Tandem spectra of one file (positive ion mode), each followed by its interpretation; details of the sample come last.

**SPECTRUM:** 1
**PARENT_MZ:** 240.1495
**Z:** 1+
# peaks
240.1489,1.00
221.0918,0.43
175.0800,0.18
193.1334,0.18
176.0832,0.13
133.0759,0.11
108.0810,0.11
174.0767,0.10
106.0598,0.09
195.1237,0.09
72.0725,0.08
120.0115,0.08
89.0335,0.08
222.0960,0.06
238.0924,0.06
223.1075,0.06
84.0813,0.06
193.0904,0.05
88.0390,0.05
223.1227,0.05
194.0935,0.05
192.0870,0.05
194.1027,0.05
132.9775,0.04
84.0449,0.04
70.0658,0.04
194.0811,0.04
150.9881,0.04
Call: Tentative composition C15H18N3+. This spectrum alone may not be enough to confirm it. RT 490 s. Energy setting: 30.

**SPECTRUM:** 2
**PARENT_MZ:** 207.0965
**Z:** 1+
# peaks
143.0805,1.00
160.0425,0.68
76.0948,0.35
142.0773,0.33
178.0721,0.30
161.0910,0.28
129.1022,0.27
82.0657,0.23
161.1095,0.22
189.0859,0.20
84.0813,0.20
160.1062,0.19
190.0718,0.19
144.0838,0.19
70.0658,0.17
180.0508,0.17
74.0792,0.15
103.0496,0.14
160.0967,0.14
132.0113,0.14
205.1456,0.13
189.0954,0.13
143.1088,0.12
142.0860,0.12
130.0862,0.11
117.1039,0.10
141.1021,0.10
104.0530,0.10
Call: Losses from the precursor: H2O to 189.0859, CH2O2 to 161.0910, CH2O2 + H2O to 143.0805. Fragments with one fitting formula: 130.0862 C6H12NO2+, 129.1022 C6H13N2O+, 82.0657 C5H8N+, 70.0658 C4H8N+. Possible markers: 70.0658 (proline immonium). No confident formula. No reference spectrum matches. RT 491 s. Energy setting: 30.

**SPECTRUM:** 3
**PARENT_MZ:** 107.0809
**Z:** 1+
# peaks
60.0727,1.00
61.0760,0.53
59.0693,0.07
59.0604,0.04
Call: Losses from the precursor: CH2O2 to 61.0760. Fragments with one fitting formula: 61.0760 C2H9N2+. No confident formula. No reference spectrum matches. RT 491 s. Energy setting: 30.

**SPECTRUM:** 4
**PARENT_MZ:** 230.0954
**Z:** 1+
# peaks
70.0658,1.00 "C4H8N+ (loss of C5H8N2O2S)"
99.0920,0.40 "C5H11N2+ (loss of C4H5NO2S)"
184.9836,0.17
112.0871,0.16 "C5H10N3+ (loss of C4H6O2S)"
161.0377,0.12 "C5H9N2O2S+ (loss of C4H7N)"
185.0919,0.11
115.0867,0.10 "C5H11N2O+ (loss of C4H5NOS)"
151.9833,0.06
213.0866,0.06
228.0322,0.06
141.9982,0.06
228.1704,0.05
181.0970,0.05 "C9H13N2O2+ (loss of H3NS)"
120.0115,0.05 "C3H6NO2S+ (loss of C6H10N2)"
72.0815,0.04 "C4H10N+ (loss of C5H6N2O2S)"
185.0377,0.04 "C7H9N2O2S+ (loss of C2H7N)"
Call: Tentative composition C9H16N3O2S+. RT 491 s. Energy setting: 30.

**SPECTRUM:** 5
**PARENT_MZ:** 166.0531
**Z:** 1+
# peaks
74.0243,1.00 "C2H4NO2+ (loss of C3H8OS)"
119.0718,0.93
149.0266,0.27 "C5H9O3S+ (loss of NH3)"
75.0269,0.23
120.0807,0.22
56.0503,0.21 "C3H6N+ (loss of C2H6O3S)"
166.0529,0.21 "C5H12NO3S+ precursor"
123.0441,0.20
102.0552,0.18 "C4H8NO2+ (*CCC(N)C(=O)O)"
148.0227,0.07
76.0399,0.06 "C2H6NO2+ (loss of C3H6OS)"
90.0739,0.06
119.0493,0.06
102.0177,0.05
118.0775,0.05
86.0605,0.05 "C4H8NO+ (loss of CH4O2S)"
118.0686,0.05
147.0305,0.04
59.0604,0.04
148.0333,0.04
72.0815,0.04 "C4H10N+ (loss of CH2O3S)"
150.0855,0.04
147.0439,0.04
Call: Likely Methionine sulfoxide, C[S+]([O-])CCC(N)C(=O)O (C5H11NO3S, [M+H]+). A better scan would help confirm this. RT 494 s. Energy setting: 30.
Structure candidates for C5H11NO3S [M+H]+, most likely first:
  Methionine sulfoxide, C[S+]([O-])CCC(N)C(=O)O (0.81)
  not listed (0.19)

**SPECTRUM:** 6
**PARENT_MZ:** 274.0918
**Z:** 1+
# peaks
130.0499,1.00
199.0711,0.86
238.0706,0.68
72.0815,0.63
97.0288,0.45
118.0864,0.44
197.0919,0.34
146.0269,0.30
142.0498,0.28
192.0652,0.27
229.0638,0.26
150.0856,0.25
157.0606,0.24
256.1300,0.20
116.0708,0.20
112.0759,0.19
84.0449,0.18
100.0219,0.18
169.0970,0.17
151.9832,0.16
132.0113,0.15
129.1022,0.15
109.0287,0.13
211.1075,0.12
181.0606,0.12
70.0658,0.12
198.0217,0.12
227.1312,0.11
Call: Losses from the precursor: 2 H2O to 238.0706. Fragments with one fitting formula: 157.0606 C6H9N2O3+, 142.0498 C6H8NO3+, 130.0499 C5H8NO3+, 118.0864 C5H12NO2+, 116.0708 C5H10NO2+, 112.0759 C6H10NO+, 109.0287 C6H5O2+, 97.0288 C5H5O2+, 84.0449 C4H6NO+, 72.0815 C4H10N+, 70.0658 C4H8N+. Possible markers: 84.0449 (glutamate or glutamine fragment). No confident formula. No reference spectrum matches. The spectrum may be mixed. RT 496 s. Energy setting: 30.

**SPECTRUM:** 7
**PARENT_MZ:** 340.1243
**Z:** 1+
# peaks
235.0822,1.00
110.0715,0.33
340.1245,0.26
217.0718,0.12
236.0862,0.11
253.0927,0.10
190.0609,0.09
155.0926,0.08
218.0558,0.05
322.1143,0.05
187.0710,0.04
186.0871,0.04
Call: Formula candidates: C13H18N5O6+, score 0.86. If right, neutral C13H17N5O6, [M+H]+. If C13H18N5O6+: main product ions: 322.1143 C13H16N5O5+, 253.0927 C10H13N4O4+, 235.0822 C10H11N4O3+, 218.0558 C10H8N3O3+, 190.0609 C9H8N3O2+, 187.0710 C7H11N2O4+, 186.0871 C7H12N3O3+, 155.0926 C6H11N4O+, 110.0715 C5H8N3+. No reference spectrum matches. RT 497 s. Energy setting: 30.

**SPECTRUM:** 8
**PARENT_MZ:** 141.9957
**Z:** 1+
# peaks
114.0010,1.00 "C4H4NOS+ (loss of CO)"
123.0554,0.57
87.9856,0.46 "C2H2NOS+ (loss of C3H2O)"
98.0063,0.45 "C4H4NS+ (loss of CO2)"
141.9956,0.25 "C5H4NO2S+ precursor"
70.0295,0.25 "C3H4NO+ (loss of C2OS)"
82.0293,0.22 "C4H4NO+ (loss of COS)"
100.1124,0.11
113.0348,0.11
112.0759,0.09
114.0551,0.09
84.0449,0.08
68.0502,0.08
97.0400,0.08
72.0815,0.08
81.0453,0.08
97.0764,0.07
125.0346,0.07
70.9957,0.05 "C3H3S+ (loss of C2HNO2)"
95.0608,0.05
140.0341,0.05
124.0587,0.04
86.0064,0.04 "C3H4NS+ (loss of C2O2)"
115.0044,0.04
Call: Tentative composition C5H4NO2S+. RT 497 s. Energy setting: 30.

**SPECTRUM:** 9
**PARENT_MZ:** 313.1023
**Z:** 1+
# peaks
184.0602,1.00 "C8H10NO4+ (loss of C5H7NO3)"
138.0548,0.43 "C7H8NO2+ (loss of C6H9NO5)"
205.9937,0.35
267.0970,0.35 "C12H15N2O5+ (loss of CH2O2)"
165.0963,0.32
233.1125,0.27
70.0658,0.27 "C4H8N+"
277.1297,0.20
112.0759,0.18 "C6H10NO+"
148.0698,0.13
169.1333,0.13
259.1190,0.12
135.0665,0.11
84.0449,0.10 "C4H6NO+"
232.1282,0.10
72.0815,0.10 "C4H10N+"
249.0865,0.10 "C12H13N2O4+ (loss of CH2O2 + H2O)"
204.1143,0.09
172.0601,0.09 "C7H10NO4+ (loss of C6H7NO3)"
185.0635,0.08
110.0715,0.08
116.0707,0.08 "C5H10NO2+ (loss of C8H7NO5)"
119.0717,0.07
188.1196,0.07
248.1312,0.07
164.0931,0.06
313.1021,0.06 "C13H17N2O7+ precursor"
156.0654,0.06 "C7H10NO3+ (loss of C6H7NO4)"
Call: C13H17N2O7+; most likely C13H16N2O7 as [M+H]+. No structure assigned. Likely class: Carboxylic acids and derivatives. RT 497 s. Energy setting: 30.

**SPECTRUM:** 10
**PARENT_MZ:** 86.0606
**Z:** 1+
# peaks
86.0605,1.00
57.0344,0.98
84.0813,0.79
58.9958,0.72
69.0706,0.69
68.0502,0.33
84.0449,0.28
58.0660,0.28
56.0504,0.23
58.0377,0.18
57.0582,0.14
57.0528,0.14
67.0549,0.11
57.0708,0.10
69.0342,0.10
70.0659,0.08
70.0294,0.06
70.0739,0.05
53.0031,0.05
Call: Losses from the precursor: H2O to 68.0502. Fragments with one fitting formula: 84.0449 C4H6NO+, 70.0659 C4H8N+, 70.0294 C3H4NO+, 69.0342 C4H5O+, 68.0502 C4H6N+. Possible markers: 84.0449 (glutamate or glutamine fragment). No confident formula. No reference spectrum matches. The spectrum may be mixed. RT 498 s. Energy setting: 30.

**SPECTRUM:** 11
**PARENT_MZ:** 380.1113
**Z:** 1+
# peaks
146.0269,1.00 "C5H8NO2S+"
233.0587,0.16 "C8H13N2O4S+ (loss of C5H9NO4)"
171.0762,0.13 "C7H11N2O3+"
120.0656,0.07 "C4H10NO3+"
216.0323,0.07 "C8H10NO4S+ (loss of C5H12N2O4)"
147.0303,0.06
344.0905,0.05 "C13H18N3O6S+ (loss of 2 H2O)"
100.0219,0.05 "C4H6NS+"
261.0534,0.04 "C9H13N2O5S+ (loss of C4H9NO3)"
Call: C13H22N3O8S+; most likely C13H21N3O8S as [M+H]+. No structure assigned. RT 501 s. Energy setting: 30.

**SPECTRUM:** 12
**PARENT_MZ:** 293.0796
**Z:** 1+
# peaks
160.0425,1.00 "C6H10NO2S+ (loss of C4H7NO4)"
247.1073,0.31
130.0651,0.15 "C9H8N+ (loss of CH9NO6S)"
201.1019,0.13
276.1073,0.10
252.1073,0.08
291.1377,0.08
114.0374,0.07 "C5H8NS+ (loss of C5H9NO6)"
161.0460,0.07
146.0269,0.06 "C5H8NO2S+ (loss of C5H9NO4)"
248.1112,0.06
60.0452,0.06 "C2H6NO+"
172.0602,0.05 "C7H10NO4+ (loss of C3H7NO2S)"
122.0271,0.05 "C3H8NO2S+ (loss of C7H9NO4)"
70.0658,0.04 "C4H8N+"
153.0545,0.04 "C8H9O3+ (loss of C2H8N2O3S)"
Call: C10H17N2O6S+; most likely C10H16N2O6S as [M+H]+. No structure assigned. Likely class: Carboxylic acids and derivatives. A better scan would help confirm this. RT 504 s. Energy setting: 30.

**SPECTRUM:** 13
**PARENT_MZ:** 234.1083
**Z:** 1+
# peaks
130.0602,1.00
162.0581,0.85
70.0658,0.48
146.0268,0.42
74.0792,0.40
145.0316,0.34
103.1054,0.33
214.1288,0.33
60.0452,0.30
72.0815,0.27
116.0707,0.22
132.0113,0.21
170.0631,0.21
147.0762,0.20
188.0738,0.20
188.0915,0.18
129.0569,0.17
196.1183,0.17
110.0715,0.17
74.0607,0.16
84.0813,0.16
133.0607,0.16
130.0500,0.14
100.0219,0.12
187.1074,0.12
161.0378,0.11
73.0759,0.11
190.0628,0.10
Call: The ion is C8H16N3O5+. A better scan would help confirm this. Much of the strong signal is not assigned to this ion. The spectrum may be mixed. RT 505 s. Energy setting: 30.

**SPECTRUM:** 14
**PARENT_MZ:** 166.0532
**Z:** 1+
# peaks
74.0243,1.00 "C2H4NO2+ (loss of C3H8OS)"
119.0718,0.88
75.0270,0.25
56.0503,0.23 "C3H6N+ (loss of C2H6O3S)"
166.0533,0.22 "C5H12NO3S+ precursor"
102.0552,0.19 "C4H8NO2+ (loss of CH4OS)"
149.0266,0.19 "C5H9O3S+ (loss of NH3)"
120.0808,0.14
120.0558,0.11
123.0441,0.08
102.0455,0.07
148.0227,0.07
118.0685,0.06
122.0271,0.05 "C3H8NO2S+ (loss of C2H4O)"
147.0304,0.04
Call: Tentatively Methionine sulfoxide, C[S+]([O-])CCC(N)C(=O)O (C5H11NO3S, [M+H]+). A better scan would help confirm this. RT 505 s. Energy setting: 30.
Structure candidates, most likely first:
  Methionine sulfoxide, C[S+]([O-])CCC(N)C(=O)O as [M+H]+ (0.57)
  2-amino-4-[hydroxy(methyl)sulfonio]butanoate, C[S+](O)CCC(N)C(=O)O as [M]+ (0.10)
  not listed (0.33)

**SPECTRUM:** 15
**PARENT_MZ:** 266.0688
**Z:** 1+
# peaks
146.0269,1.00 "C5H8NO2S+ (loss of C4H8O4)"
148.0226,0.73 "C8H6NS+ (loss of CH10O6)"
122.0271,0.69 "C3H8NO2S+ (loss of C6H8O4)"
249.0713,0.67
164.0374,0.45 "C5H10NO3S+ (loss of C4H6O3)"
147.0303,0.43
103.0393,0.37 "C4H7O3+ (loss of C5H9NO3S)"
163.0888,0.32
188.0374,0.30 "C7H10NO3S+ (loss of C2H6O3)"
203.0658,0.18
100.0219,0.18 "C4H6NS+ (loss of C5H10O6)"
86.0606,0.18 "C4H8NO+ (loss of C5H8O5S)"
224.0584,0.17 "C7H14NO5S+ (loss of C2H2O)"
162.0217,0.16 "C5H8NO3S+ (loss of C4H8O3)"
221.0764,0.16
222.0579,0.15
85.0289,0.13 "C4H5O2+ (loss of C5H11NO4S)"
130.0594,0.12
105.0008,0.12 "C3H5O2S+ (loss of C6H11NO4)"
132.0112,0.11 "C4H6NO2S+ (loss of C5H10O4)"
118.0322,0.10 "C4H8NOS+ (loss of C5H8O5)"
142.0320,0.10 "C6H8NOS+ (loss of C3H8O5)"
167.0814,0.10
162.1046,0.09
134.0906,0.09
204.0865,0.09 "C8H14NO5+ (loss of CH2OS)"
133.0874,0.09
119.0718,0.09
Call: Tentative composition C9H16NO6S+. RT 507 s. Energy setting: 30.

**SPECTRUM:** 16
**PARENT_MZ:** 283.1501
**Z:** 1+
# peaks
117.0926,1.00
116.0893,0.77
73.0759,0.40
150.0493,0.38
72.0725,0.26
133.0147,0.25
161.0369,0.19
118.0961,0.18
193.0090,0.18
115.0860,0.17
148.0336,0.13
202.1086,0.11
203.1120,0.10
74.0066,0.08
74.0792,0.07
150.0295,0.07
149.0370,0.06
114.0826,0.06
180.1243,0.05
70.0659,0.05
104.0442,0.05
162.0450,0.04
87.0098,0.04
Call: Fragments with one fitting formula: 150.0295 C6H4N3O2+, 73.0759 C3H9N2+. No confident formula. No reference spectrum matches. RT 510 s. Energy setting: 30.

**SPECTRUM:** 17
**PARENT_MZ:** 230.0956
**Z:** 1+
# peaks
70.0658,1.00 "C4H8N+ (loss of C5H8N2O2S)"
99.0920,0.42 "C5H11N2+ (loss of C4H5NO2S)"
161.0377,0.12 "C5H9N2O2S+ (loss of C4H7N)"
185.0918,0.09
213.0865,0.05
71.0692,0.05
195.0398,0.04
72.0815,0.04 "C4H10N+ (loss of C5H6N2O2S)"
166.0885,0.04
Call: Tentative composition C9H16N3O2S+. The spectrum may be mixed. RT 511 s. Energy setting: 30.

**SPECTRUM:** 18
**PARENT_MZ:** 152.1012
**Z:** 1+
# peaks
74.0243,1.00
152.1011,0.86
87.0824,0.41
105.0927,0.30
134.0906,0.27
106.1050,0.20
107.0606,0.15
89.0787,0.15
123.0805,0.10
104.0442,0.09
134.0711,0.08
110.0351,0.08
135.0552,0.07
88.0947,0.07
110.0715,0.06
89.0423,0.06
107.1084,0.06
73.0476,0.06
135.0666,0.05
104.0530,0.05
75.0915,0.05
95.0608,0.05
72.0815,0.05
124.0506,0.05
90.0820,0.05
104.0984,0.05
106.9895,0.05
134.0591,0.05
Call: Fragments with one fitting formula: 75.0915 C3H11N2+. No confident formula. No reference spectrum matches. The spectrum may be mixed. RT 512 s. Energy setting: 30.

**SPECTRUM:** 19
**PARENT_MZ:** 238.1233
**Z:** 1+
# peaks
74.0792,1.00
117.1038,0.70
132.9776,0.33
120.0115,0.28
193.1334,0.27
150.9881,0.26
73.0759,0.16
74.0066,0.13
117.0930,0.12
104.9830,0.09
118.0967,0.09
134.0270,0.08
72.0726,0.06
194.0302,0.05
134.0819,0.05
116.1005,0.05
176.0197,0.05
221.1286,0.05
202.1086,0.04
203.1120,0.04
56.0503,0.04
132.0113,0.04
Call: Fragments with one fitting formula: 134.0819 C5H12NO3+, 73.0759 C3H9N2+. No confident formula. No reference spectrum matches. RT 513 s. Energy setting: 30.

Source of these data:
Source: Mus musculus gut microbiota
MS platform: Thermo Q Exactive Orbitrap
Study design: Fecal microbiota from mice were cultured anaerobically with 13C-labelled inulin or 13C-cellulose to trace fiber-derived metabolites. The design pairs each mouse sample across the two fibers, and the culture medium was analysed by stable isotope-resolved metabolomics.
Method: HILIC positive mode
Time: 24 h
Dose: 4 g/L
Material: culture medium of fecal microbiota
Treatment: 13C-inulin
Data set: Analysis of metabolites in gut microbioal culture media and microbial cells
